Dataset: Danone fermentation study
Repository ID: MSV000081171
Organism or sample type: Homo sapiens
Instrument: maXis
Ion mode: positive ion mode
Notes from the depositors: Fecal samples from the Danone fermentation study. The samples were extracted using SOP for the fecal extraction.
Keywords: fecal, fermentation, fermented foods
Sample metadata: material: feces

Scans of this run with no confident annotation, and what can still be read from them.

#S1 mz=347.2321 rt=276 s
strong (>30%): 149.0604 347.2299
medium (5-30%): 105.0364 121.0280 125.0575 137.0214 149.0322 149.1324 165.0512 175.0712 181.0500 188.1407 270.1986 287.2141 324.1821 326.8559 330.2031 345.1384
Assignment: Tentative composition C20H31N2O3+.

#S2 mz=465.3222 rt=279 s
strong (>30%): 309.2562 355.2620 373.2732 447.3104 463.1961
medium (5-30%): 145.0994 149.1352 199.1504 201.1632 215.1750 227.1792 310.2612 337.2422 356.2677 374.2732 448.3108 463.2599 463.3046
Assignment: Ion C27H45O6+, likely [M+H]+ of C27H44O6; structure open. Much of the strong signal is not assigned to this ion.

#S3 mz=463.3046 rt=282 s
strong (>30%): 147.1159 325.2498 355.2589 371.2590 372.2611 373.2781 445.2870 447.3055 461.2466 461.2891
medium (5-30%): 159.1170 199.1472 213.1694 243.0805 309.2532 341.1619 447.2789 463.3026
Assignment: Composition C27H43O6+; not identified further.

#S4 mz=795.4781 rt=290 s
strong (>30%): 409.2315 795.4726 [precursor]
medium (5-30%): 351.2145 359.1738 [C23H23N2O2+] 399.2076 410.2531 413.2373 [C19H33N4O6+] 413.2649 444.2603 [C23H34N5O4+] 486.2386 541.3112 569.3044 570.3065 [C32H44NO8+] 654.4025 [C39H52N5O4+ (loss of C2H11N3O4)] 655.4081 682.3901 [C35H52N7O7+ (loss of C6H11NO)] 683.3964 [C37H55N4O8+ (loss of C4H8N4)] 767.4852
Assignment: Tentative composition C41H63N8O8+.

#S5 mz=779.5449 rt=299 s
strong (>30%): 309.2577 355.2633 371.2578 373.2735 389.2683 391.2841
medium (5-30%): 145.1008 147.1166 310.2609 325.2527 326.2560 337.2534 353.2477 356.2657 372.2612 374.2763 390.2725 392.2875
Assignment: Fragments with one fitting formula: 147.1166 C11H15+, 145.1008 C11H13+. Formula: undetermined. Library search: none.

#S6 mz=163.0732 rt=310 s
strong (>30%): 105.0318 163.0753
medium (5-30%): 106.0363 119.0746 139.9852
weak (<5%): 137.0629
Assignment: Formula: undetermined. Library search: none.

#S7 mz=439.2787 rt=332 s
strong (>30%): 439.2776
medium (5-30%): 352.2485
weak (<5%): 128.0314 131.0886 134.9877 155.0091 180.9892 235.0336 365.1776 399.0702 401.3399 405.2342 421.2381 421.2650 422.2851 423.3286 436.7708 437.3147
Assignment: Tentative composition C21H40N2NaO6+. Another ion of the same compound would help confirm this.

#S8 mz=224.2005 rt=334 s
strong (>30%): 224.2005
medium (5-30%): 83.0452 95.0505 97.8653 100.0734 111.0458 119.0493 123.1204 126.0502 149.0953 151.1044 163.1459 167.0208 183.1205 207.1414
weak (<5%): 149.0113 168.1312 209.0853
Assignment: Tentative composition C14H26NO+. A better scan would help confirm this.
